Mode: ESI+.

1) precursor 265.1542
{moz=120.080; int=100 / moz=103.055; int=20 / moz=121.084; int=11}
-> Tentatively Phenylalanylvaline, CC(C)C(NC(=O)C(N)Cc1ccccc1)C(=O)O or a related isomer (C14H20N2O3, [M+H]+). Class: Carboxylic acids and derivatives. Retention 193 s.
Structure candidates for C14H20N2O3 [M+H]+, most likely first: 50% Phenylalanylvaline, CC(C)C(NC(=O)C(N)Cc1ccccc1)C(=O)O; 50% something else
Peaks: 120.080 = C8H10N+; 103.055 = C8H7+

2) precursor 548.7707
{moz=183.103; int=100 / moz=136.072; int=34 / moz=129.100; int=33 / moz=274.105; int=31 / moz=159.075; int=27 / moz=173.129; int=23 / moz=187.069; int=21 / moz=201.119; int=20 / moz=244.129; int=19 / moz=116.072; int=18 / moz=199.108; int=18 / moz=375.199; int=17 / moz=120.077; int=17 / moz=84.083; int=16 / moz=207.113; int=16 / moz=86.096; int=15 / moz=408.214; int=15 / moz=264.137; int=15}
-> Small ions: 116.072 C5H10NO2+, 86.096 C5H12N+. Often a marker: 86.096 (leucine or isoleucine immonium); isomers are possible. Retention 201 s.

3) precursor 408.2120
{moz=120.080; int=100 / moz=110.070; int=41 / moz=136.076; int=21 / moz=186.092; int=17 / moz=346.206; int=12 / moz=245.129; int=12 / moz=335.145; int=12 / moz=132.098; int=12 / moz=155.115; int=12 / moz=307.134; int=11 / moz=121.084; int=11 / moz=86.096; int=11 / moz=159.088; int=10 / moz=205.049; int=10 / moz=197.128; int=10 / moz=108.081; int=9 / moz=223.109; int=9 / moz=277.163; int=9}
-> Likely formula C20H29N3O6 ([M+H]+, ion C20H30N3O6+). This scan alone may not settle the call. Retention 204 s.
Structure candidates for C20H29N3O6 [M+H]+, most likely first: 28% Glu-Ile-Phe, CCC(C)C(NC(=O)C(N)CCC(=O)O)C(=O)NC(Cc1ccccc1)C(=O)O; 9% Glu-Leu-Phe, CC(C)CC(NC(=O)C(N)CCC(=O)O)C(=O)NC(Cc1ccccc1)C(=O)O; 7% Leu-Glu-Phe, CC(C)CC(N)C(=O)NC(CCC(=O)O)C(=O)NC(Cc1ccccc1)C(=O)O; 3% Ile-Glu-Phe, CCC(C)C(N)C(=O)NC(CCC(=O)O)C(=O)NC(Cc1ccccc1)C(=O)O; 53% something else
Peaks: 335.145 = C18H23O6+ loss of C2H7N3; 277.163 = C13H25O6+; 205.049 = C11H9O4+; 197.128 = C10H17N2O2+; 186.092 = C12H12NO+; 136.076 = C8H10NO+; 120.080 = C8H10N+; 110.070 = C5H8N3+; 108.081 = C7H10N+; 86.096 = C5H12N+

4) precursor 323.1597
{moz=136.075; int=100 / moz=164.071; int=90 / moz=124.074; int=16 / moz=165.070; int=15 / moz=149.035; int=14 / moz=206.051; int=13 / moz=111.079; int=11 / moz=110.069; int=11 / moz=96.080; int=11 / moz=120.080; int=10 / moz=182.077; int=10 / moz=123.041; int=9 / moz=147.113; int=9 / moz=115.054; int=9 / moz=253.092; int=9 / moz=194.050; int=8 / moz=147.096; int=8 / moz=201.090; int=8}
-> Likely formula C16H22N2O5 ([M+H]+, ion C16H23N2O5+). Retention 189 s.
Peaks: 201.090 = C13H13O2+; 165.070 = C13H9+; 164.071 = C9H10NO2+; 149.035 = C7H5N2O2+; 147.113 = C6H15N2O2+; 136.075 = C8H10NO+; 124.074 = C7H10NO+; 123.041 = C2H7N2O4+; 120.080 = C8H10N+; 115.054 = C9H7+; 111.079 = C7H11O+; 96.080 = C6H10N+

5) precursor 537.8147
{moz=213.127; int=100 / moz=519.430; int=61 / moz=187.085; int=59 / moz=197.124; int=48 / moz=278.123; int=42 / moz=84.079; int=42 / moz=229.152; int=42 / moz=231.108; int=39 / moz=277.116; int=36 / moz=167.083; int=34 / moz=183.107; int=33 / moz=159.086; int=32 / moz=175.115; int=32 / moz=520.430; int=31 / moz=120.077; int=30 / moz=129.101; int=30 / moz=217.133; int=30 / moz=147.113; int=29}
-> Small ions: 84.079 C5H10N+. Often a marker: 84.079 (lysine or pipecolate immonium); isomers are possible. Retention 220 s.

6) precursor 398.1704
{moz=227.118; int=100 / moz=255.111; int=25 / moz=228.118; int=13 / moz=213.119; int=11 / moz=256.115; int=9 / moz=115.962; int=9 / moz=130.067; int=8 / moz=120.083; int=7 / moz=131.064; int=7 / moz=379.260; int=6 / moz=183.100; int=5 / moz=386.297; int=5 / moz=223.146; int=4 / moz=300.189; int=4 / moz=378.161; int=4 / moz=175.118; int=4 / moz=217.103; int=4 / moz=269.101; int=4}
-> Likely formula C21H23N3O5 ([M+H]+, ion C21H24N3O5+). This scan alone may not settle the call. Retention 224 s.
Peaks: 255.111 = C15H15N2O2+; 227.118 = C14H15N2O+; 223.146 = C17H19+

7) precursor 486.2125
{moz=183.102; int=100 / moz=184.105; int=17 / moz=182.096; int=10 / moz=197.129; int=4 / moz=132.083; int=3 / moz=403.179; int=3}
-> Formula candidates: C21H37NNaO8S+ (96% of fragment height). Retention 223 s.

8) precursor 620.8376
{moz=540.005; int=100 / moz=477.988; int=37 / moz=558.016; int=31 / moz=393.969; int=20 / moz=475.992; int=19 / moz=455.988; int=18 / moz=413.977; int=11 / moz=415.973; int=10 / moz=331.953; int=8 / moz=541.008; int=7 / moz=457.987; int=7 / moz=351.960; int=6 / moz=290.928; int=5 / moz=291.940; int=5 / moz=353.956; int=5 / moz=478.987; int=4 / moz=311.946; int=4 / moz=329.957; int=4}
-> Reads as inorganic or metal-containing ion. Retention 210 s.

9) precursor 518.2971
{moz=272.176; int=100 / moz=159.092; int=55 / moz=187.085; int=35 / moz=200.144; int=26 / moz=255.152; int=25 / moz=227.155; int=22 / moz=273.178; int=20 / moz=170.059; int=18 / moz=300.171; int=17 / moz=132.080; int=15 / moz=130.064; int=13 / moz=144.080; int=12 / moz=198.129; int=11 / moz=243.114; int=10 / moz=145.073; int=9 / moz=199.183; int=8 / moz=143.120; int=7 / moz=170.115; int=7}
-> Likely formula C26H39N5O6 ([M+H]+, ion C26H40N5O6+). Retention 217 s.
Peaks: 300.171 = C17H22N3O2+; 272.176 = C16H22N3O+; 255.152 = C9H23N2O6+; 227.155 = C15H19N2+; 200.144 = C14H18N+; 198.129 = C14H16N+; 187.085 = C11H11N2O+; 170.059 = C11H8NO+; 159.092 = C10H11N2+; 144.080 = C10H10N+; 132.080 = C9H10N+; 130.064 = C9H8N+

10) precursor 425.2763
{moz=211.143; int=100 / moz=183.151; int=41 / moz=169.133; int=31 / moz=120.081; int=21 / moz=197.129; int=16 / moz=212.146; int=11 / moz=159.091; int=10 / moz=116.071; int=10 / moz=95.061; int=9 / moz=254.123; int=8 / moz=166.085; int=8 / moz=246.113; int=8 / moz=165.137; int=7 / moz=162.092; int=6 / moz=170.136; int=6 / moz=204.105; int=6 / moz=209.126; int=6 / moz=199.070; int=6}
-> Likely formula C21H36N4O5 ([M+H]+, ion C21H37N4O5+). This scan alone may not settle the call. Retention 197 s.
Structure candidates for C21H36N4O5 [M+H]+, most likely first: 12% CC(C)CC(N)C(=O)N1CCCC1C(=O)NC(C(=O)N1CCCC1C(=O)O)C(C)C (in silico); 4% CCC(C)C(N)C(=O)N1CCCC1C(=O)NC(C(=O)N1CCCC1C(=O)O)C(C)C (in silico); 84% something else
Peaks: 211.143 = C11H19N2O2+; 199.070 = C8H11N2O4+; 197.129 = C10H17N2O2+; 169.133 = C9H17N2O+; 165.137 = C10H17N2+; 162.092 = C10H12NO+; 159.091 = C10H11N2+; 120.081 = C8H10N+; 116.071 = C5H10NO2+; 95.061 = C5H7N2+

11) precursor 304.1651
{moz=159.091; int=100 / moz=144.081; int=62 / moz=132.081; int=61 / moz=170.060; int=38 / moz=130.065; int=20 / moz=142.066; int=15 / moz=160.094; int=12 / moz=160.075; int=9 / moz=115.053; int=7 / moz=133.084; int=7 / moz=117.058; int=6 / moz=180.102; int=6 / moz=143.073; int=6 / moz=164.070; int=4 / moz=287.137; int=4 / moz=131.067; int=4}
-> Tentatively tryptophylvaline, CC(C)C(NC(=O)C(N)Cc1c[nH]c2ccccc12)C(=O)O or a related isomer (C16H21N3O3, [M+H]+). Retention 198 s.
Structure candidates for C16H21N3O3 [M+H]+, most likely first: 41% tryptophylvaline, CC(C)C(NC(=O)C(N)Cc1c[nH]c2ccccc12)C(=O)O; 59% something else
Peaks: 180.102 = C10H14NO2+; 170.060 = C11H8NO+; 164.070 = C9H10NO2+; 160.075 = C10H10NO+; 159.091 = C10H11N2+; 144.081 = C10H10N+; 142.066 = C10H8N+; 132.081 = C9H10N+; 130.065 = C9H8N+; 115.053 = C9H7+

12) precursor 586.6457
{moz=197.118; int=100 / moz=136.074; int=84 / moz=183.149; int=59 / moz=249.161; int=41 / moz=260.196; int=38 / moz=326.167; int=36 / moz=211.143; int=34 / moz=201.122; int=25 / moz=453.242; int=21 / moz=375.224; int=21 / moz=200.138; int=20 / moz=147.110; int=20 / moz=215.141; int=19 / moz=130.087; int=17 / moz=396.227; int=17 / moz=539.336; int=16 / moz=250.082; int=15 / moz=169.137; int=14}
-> Small ions: 147.110 C6H15N2O2+. Retention 208 s.

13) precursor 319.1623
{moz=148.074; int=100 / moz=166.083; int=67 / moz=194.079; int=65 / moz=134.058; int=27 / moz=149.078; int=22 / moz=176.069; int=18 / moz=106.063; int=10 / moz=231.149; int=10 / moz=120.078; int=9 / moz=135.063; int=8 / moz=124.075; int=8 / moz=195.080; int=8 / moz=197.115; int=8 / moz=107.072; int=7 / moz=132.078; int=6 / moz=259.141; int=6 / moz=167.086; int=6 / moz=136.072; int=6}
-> Likely formula C17H22N2O4 ([M+H]+, ion C17H23N2O4+). Retention 228 s.
Peaks: 259.141 = C15H19N2O2+ loss of C2H4O2; 231.149 = C14H19N2O+ loss of C3H4O3; 197.115 = C11H17O3+; 194.079 = C10H12NO3+; 176.069 = C10H10NO2+; 148.074 = C9H10NO+; 134.058 = C8H8NO+; 124.075 = C7H10NO+; 106.063 = C7H8N+

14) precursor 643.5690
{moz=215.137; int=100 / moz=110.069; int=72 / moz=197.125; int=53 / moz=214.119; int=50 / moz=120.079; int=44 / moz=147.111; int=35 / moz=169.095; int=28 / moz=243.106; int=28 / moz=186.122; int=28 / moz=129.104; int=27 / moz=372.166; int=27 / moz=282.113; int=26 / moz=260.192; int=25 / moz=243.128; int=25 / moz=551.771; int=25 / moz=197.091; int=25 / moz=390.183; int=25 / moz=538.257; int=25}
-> Small ions: 147.111 C6H15N2O2+, 129.104 C6H13N2O+. Retention 227 s.

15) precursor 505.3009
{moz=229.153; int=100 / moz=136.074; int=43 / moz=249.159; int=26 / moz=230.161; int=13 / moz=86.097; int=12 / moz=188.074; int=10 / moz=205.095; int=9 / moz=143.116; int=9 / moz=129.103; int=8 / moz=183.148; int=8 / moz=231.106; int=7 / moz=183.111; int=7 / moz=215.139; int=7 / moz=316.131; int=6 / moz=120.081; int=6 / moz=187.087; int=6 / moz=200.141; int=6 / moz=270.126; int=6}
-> Tentatively CCC(C)C(NC(=O)C1CCCN1C(=O)C(NC(=O)C(N)Cc1ccc(O)cc1)C(C)CC)C(=O)O or a related isomer (C26H40N4O6, [M+H]+). This scan alone may not settle the call. Retention 204 s.
Structure candidates for C26H40N4O6 [M+H]+, most likely first: 34% CCC(C)C(NC(=O)C1CCCN1C(=O)C(NC(=O)C(N)Cc1ccc(O)cc1)C(C)CC)C(=O)O; 3% CCC(C)C(NC(=O)C1CCCN1C(=O)C(CC(C)C)NC(=O)C(N)Cc1ccc(O)cc1)C(=O)O (in silico); 63% something else
Peaks: 316.131 = C16H18N3O4+; 249.159 = C14H21N2O2+; 231.106 = C8H15N4O4+; 229.153 = C11H21N2O3+; 215.139 = C10H19N2O3+; 187.087 = C11H11N2O+; 183.148 = C10H19N2O+; 183.111 = C9H15N2O2+; 143.116 = C7H15N2O+; 129.103 = C6H13N2O+; 120.081 = C8H10N+; 86.097 = C5H12N+

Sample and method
Sample origin: Mus musculus
Instrument: impact
Material: caecum tissue
Health: healthy
Method: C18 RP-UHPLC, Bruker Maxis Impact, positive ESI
Extract: methanol-water (1:1)
Data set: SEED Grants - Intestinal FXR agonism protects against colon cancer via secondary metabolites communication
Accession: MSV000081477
